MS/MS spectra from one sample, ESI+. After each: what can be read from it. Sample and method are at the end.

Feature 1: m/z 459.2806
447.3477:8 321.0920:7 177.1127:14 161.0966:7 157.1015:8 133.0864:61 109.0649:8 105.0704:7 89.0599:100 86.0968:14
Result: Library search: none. No formula scored well. Small ions: 157.1015 C12H13+, 133.0864 C6H13O3+, 109.0649 C7H9O+, 105.0704 C8H9+, 89.0599 C4H9O2+, 86.0968 C5H12N+. Elutes at 4.1 min.

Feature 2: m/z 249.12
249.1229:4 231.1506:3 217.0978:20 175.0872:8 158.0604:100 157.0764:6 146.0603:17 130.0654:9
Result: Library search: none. No formula scored well. Elutes at 4.1 min.

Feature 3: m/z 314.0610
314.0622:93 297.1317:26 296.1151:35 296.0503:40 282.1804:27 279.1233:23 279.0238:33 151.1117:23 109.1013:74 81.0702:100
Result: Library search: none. No formula scored well. Small ions: 109.1013 C8H13+, 81.0702 C6H9+. Elutes at 4.1 min.

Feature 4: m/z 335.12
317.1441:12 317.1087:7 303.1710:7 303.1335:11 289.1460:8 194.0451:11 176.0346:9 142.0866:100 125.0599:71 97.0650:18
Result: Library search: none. No formula scored well. Small ions: 142.0866 C7H12NO2+, 125.0599 C7H9O2+, 97.0650 C6H9O+. Elutes at 4.1 min.

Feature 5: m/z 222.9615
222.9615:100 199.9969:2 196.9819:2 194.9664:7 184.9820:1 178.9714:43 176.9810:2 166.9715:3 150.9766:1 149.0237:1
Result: Likely inorganic or metal-containing ion. Elutes at 4.1 min.

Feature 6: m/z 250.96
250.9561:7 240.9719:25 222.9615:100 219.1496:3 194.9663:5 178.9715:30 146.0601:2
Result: Likely inorganic or metal-containing ion. Elutes at 4.1 min.

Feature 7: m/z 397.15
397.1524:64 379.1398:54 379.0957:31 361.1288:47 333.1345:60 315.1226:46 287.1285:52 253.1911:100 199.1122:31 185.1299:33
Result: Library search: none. No formula scored well. Elutes at 4.1 min.

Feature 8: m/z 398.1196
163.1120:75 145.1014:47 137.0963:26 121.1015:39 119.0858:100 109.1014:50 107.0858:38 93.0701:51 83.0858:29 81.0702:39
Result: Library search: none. No formula scored well. Small ions: 163.1120 C11H15O+, 145.1014 C11H13+, 137.0963 C9H13O+, 121.1015 C9H13+, 119.0858 C9H11+, 109.1014 C8H13+, 107.0858 C8H11+, 93.0701 C7H9+, 83.0858 C6H11+, 81.0702 C6H9+. Elutes at 4.1 min.

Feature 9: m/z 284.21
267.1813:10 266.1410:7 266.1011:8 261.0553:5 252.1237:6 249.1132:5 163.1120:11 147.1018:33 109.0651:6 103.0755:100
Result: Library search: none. No formula scored well. Elutes at 4.1 min.

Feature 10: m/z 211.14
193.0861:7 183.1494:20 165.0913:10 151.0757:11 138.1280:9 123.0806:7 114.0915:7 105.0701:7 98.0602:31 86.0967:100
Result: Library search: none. No formula scored well. Small ions: 138.1280 C9H16N+, 114.0915 C6H12NO+, 86.0967 C5H12N+. Elutes at 4.2 min.

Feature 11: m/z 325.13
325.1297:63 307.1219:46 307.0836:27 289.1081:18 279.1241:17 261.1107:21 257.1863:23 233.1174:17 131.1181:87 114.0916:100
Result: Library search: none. No formula scored well. Small ions: 131.1181 C6H15N2O+, 114.0916 C6H12NO+. Elutes at 4.2 min.

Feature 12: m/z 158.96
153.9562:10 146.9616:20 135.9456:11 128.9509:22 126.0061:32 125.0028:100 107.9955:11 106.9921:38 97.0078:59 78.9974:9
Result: Likely inorganic or metal-containing ion. This scan alone may not settle the call. Elutes at 4.2 min.

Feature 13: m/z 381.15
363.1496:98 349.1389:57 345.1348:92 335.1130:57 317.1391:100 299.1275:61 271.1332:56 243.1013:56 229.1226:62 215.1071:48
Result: Probably not a sample metabolite as such: calcium adduct ion, CaC14H31NO6S+. Elutes at 4.3 min.

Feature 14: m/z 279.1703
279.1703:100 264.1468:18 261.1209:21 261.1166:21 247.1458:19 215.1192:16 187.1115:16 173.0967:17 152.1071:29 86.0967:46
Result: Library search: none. No formula scored well. Small ions: 152.1071 C9H14NO+, 86.0967 C5H12N+. Elutes at 4.3 min.

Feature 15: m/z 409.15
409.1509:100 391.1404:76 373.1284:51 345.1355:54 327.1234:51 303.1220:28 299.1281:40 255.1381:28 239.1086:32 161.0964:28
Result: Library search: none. No formula scored well. Elutes at 4.3 min.

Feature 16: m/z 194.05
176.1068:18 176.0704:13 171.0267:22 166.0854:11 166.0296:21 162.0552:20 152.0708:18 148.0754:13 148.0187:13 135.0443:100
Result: Probably not a sample metabolite as such: calcium adduct ion, CaC5H15N2OCl+. Elutes at 4.3 min.

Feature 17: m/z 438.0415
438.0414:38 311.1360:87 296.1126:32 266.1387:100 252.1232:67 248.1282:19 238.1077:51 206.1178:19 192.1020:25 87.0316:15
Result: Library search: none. No formula scored well. Elutes at 4.3 min.

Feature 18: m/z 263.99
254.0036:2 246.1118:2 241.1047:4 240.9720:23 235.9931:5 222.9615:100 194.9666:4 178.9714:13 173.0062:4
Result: Likely inorganic or metal-containing ion. This scan alone may not settle the call. Elutes at 4.3 min.

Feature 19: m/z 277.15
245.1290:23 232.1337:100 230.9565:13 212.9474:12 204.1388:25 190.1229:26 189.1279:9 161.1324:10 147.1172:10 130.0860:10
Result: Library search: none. No formula scored well. Elutes at 4.3 min.

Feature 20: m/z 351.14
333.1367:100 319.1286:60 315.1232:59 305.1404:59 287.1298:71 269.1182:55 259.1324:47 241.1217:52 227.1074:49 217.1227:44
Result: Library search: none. No formula scored well. Elutes at 4.4 min.

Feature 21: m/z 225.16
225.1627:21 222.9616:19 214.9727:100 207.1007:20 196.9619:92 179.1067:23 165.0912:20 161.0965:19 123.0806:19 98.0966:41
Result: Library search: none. No formula scored well. Small ions: 123.0806 C8H11O+, 98.0966 C6H12N+. Elutes at 4.4 min.

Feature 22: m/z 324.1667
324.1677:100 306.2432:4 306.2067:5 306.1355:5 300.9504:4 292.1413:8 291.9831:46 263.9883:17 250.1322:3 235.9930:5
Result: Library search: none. No formula scored well. Elutes at 4.4 min.

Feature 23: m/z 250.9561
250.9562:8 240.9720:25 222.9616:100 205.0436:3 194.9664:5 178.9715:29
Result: Likely inorganic or metal-containing ion. Elutes at 4.4 min.

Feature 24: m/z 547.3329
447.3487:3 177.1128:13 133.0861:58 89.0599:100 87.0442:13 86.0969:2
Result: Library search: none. No formula scored well. Small ions: 133.0861 C6H13O3+, 89.0599 C4H9O2+, 87.0442 C4H7O2+. Elutes at 4.4 min.

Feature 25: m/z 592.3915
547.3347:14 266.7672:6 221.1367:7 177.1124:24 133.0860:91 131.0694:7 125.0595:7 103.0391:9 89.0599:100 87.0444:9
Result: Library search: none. No formula scored well. Small ions: 133.0860 C6H13O3+, 103.0391 C4H7O3+, 89.0599 C4H9O2+, 87.0444 C4H7O2+. Elutes at 4.4 min.

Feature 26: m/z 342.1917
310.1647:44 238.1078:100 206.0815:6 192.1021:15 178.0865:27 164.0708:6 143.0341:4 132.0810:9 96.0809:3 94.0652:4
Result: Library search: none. No formula scored well. Small ions: 132.0810 C9H10N+. Elutes at 4.5 min.

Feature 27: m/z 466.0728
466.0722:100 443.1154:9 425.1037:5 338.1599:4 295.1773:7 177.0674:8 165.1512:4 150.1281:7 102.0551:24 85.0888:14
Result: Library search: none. No formula scored well. Small ions: 150.1281 C10H16N+, 102.0551 C4H8NO2+. Elutes at 4.5 min.

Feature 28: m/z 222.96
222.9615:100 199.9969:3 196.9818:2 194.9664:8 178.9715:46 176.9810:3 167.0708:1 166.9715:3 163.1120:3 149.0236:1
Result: Likely inorganic or metal-containing ion. Elutes at 4.5 min.

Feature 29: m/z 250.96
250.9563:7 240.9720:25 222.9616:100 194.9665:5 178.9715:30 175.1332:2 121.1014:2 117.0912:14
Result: Likely inorganic or metal-containing ion. Elutes at 4.5 min.

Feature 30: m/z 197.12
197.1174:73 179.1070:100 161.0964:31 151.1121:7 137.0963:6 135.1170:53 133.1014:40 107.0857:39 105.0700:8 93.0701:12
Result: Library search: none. No formula scored well. Elutes at 4.5 min.

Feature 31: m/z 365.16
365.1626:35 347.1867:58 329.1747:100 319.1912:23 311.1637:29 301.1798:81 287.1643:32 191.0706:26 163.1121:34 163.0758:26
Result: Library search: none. No formula scored well. Small ions: 163.1121 C11H15O+. Elutes at 4.6 min.

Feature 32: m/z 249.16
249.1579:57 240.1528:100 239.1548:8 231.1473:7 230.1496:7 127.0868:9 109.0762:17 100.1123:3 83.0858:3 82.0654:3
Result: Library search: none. No formula scored well. Small ions: 127.0868 C6H11N2O+, 109.0762 C6H9N2+. Elutes at 4.6 min.

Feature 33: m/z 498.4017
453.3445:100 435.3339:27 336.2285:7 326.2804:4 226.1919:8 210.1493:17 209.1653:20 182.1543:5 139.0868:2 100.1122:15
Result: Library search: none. No formula scored well. Small ions: 100.1122 C6H14N+. Elutes at 4.6 min.

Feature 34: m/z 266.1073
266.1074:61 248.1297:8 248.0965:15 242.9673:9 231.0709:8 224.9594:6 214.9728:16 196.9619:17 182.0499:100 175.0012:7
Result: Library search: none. No formula scored well. Elutes at 4.7 min.

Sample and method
Source given for the study: Pseudonitzschia
Mass spectrometer: Q-Exactive
Study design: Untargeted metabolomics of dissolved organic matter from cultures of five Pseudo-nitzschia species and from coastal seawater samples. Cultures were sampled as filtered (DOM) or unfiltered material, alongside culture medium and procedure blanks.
Setting: coastal seawater site
Material: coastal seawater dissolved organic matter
Extract: unfiltered
Data set: Pseudonitzschia Metabolomes
Repository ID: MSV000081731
